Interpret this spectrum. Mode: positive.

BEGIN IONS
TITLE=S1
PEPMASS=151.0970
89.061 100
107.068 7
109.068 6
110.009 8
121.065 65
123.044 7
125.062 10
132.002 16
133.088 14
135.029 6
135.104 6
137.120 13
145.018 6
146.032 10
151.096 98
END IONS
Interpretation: Likely formula C6H14O4 ([M+H]+, ion C6H15O4+). RT = 0.6 min

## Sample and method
Sample origin: Citrus sinensis
MS platform: maXis 4G
Preparation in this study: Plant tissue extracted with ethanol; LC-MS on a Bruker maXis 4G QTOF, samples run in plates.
Genotype: rootstock: Cleopatra Mandarin
Material: Budwood
Hlb disease rating: 4
Strain: Temple
Dataset: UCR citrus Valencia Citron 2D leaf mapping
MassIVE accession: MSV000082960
